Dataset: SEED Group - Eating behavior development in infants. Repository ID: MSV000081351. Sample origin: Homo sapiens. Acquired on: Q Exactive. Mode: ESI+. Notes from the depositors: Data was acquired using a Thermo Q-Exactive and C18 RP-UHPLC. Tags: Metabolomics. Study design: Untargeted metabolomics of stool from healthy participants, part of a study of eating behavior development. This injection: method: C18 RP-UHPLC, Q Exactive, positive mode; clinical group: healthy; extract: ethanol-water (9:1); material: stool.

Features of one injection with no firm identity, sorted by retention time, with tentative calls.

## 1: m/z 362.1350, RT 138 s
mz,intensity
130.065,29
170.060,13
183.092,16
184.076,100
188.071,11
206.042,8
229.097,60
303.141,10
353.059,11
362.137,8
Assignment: Formula candidates: C17H20N3O6+ 0.77; C13H26NNaO7P+ 0.20. If right, neutral C17H19N3O6, [M+H]+. If C17H20N3O6+: fragment formulas: 229.097 C13H13N2O2+, 188.071 C11H10NO2+, 184.076 C12H10NO+, 183.092 C12H11N2+, 170.060 C11H8NO+, 130.065 C9H8N+.

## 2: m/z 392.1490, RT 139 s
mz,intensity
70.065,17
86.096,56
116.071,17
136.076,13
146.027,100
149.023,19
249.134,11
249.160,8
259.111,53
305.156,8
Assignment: Ion formula probably C15H26N3O7S+.
Annotated peaks: 259.111: C11H19N2O3S+ (C4H7NO4 lost); 249.160: C14H21N2O2+ (CH5NO5S lost); 249.134: C11H21O6+ (C4H5N3OS lost); 149.023: C8H5O3+; 146.027: C5H8NO2S+; 136.076: C8H10NO+; 116.071: C5H10NO2+; 86.096: C5H12N+; 70.065: C4H8N+

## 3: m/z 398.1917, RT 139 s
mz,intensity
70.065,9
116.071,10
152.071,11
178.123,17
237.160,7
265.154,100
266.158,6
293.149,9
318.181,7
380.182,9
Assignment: Ion formula probably C18H28N3O7+. This ion alone may not settle the call.
Annotated peaks: 380.182: C18H26N3O6+ (H2O lost); 318.181: C17H24N3O3+ (CH4O4 lost); 293.149: C15H21N2O4+ (C3H7NO3 lost); 265.154: C14H21N2O3+ (C4H7NO4 lost); 237.160: C13H21N2O2+ (C5H7NO5 lost); 178.123: C11H16NO+; 152.071: C8H10NO2+; 116.071: C5H10NO2+; 70.065: C4H8N+

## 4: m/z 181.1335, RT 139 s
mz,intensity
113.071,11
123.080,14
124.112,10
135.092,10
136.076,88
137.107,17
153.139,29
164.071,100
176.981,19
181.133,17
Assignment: Ion C10H17N2O+, likely [M+H]+ of C10H16N2O; structure open.
Annotated peaks: 181.133: C10H17N2O+ (precursor); 153.139: C9H17N2+ (CO lost); 137.107: C8H13N2+ (C2H4O lost); 136.076: C8H10NO+ (C2H7N lost); 135.092: C8H11N2+ (C2H6O lost); 124.112: C8H14N+ (C2H3NO lost); 123.080: C8H11O+ (C2H6N2 lost); 113.071: C5H9N2O+ (C5H8 lost)

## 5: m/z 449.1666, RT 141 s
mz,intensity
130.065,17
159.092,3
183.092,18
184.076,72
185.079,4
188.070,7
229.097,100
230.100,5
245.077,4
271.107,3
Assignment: Formula candidates: C20H25N4O8+ 0.52. If right, neutral C20H24N4O8, [M+H]+. If C20H25N4O8+: assigned ions: 245.077 C9H13N2O6+, 229.097 C13H13N2O2+, 188.070 C11H10NO2+, 184.076 C12H10NO+, 183.092 C12H11N2+, 130.065 C9H8N+.

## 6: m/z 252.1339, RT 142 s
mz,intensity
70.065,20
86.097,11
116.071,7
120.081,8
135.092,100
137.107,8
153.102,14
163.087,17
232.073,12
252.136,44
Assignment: Ion formula probably C12H18N3O3+.
Annotated peaks: 252.136: C12H18N3O3+ (precursor); 163.087: C9H11N2O+ (C3H7NO2 lost); 153.102: C8H13N2O+ (C4H5NO2 lost); 137.107: C8H13N2+ (C4H5NO3 lost); 135.092: C8H11N2+ (C4H7NO3 lost); 120.081: C8H10N+ (C4H8N2O3 lost); 116.071: C5H10NO2+ (C7H8N2O lost); 86.097: C5H12N+ (C7H6N2O3 lost); 70.065: C4H8N+ (C8H10N2O3 lost)

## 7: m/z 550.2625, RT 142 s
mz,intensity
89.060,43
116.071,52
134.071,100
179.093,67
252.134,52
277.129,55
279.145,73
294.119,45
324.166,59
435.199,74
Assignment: Small ions: 134.071 C7H8N3+, 116.071 C5H10NO2+, 89.060 C4H9O2+. Possible markers: 89.060 (polyethylene glycol unit).

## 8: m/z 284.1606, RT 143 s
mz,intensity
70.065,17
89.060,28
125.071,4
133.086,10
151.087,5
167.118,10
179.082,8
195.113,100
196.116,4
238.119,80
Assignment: Ion formula probably C13H22N3O4+.
Annotated peaks: 238.119: C11H16N3O3+ (C2H6O lost); 195.113: C10H15N2O2+ (C3H7NO2 lost); 179.082: C9H11N2O2+ (C4H11NO2 lost); 167.118: C9H15N2O+ (C4H7NO3 lost); 151.087: C8H11N2O+ (C5H11NO3 lost); 125.071: C6H9N2O+ (C7H13NO3 lost); 89.060: C4H9O2+ (C9H13N3O2 lost); 70.065: C4H8N+
Ranked candidates for C13H21N3O4 [M+H]+: CCOC(=O)NC(=O)C(C=NN1CCCCC1)=C(C)O, p=19%; Pro-Pro-Ala, CC(NC(=O)C1CCCN1C(=O)C1CCCN1)C(=O)O, p=4%; none of these, p=77%

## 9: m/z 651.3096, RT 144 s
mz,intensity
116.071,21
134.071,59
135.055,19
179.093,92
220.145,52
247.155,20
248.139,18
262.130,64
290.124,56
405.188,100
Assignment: Small ions: 134.071 C7H8N3+, 116.071 C5H10NO2+.

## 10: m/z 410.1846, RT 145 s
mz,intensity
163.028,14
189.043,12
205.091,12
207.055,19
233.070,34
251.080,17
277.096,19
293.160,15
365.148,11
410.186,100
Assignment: No annotation.

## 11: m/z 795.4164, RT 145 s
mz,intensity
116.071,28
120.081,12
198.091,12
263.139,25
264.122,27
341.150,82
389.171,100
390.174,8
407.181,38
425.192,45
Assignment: Small ions: 120.081 C8H10N+, 116.071 C5H10NO2+.

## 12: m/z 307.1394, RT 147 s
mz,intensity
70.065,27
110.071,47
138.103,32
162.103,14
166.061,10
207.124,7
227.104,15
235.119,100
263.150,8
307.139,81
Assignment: Small ions: 162.103 C9H12N3+, 138.103 C7H12N3+, 110.071 C5H8N3+, 70.065 C4H8N+. Possible markers: 110.071 (histidine immonium), 70.065 (proline immonium). Formula candidates: C14H19N4O4+ 0.14.

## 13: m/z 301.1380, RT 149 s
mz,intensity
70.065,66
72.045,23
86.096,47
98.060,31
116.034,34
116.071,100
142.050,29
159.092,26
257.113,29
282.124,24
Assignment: Formula candidates: C13H21N2O6+ 0.75. If right, neutral C13H20N2O6, [M+H]+. If C13H21N2O6+: fragments: 257.113 C11H17N2O5+, 159.092 C10H11N2+, 142.050 C6H8NO3+, 116.071 C5H10NO2+, 116.034 C4H6NO3+, 98.060 C5H8NO+, 86.096 C5H12N+, 72.045 C3H6NO+, 70.065 C4H8N+.

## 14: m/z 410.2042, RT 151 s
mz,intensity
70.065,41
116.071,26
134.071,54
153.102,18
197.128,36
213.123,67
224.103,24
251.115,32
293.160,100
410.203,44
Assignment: Small ions: 153.102 C8H13N2O+, 134.071 C7H8N3+, 116.071 C5H10NO2+, 70.065 C4H8N+. Possible markers: 70.065 (proline immonium).

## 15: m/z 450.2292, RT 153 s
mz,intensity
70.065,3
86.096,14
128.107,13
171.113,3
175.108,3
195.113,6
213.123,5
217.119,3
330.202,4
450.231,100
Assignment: Ion formula probably C18H37NNaO10+. This ion alone may not settle the call.
Annotated peaks: 450.231: C18H37NNaO10+ (precursor); 128.107: C7H14NO+; 86.096: C5H12N+; 70.065: C4H8N+
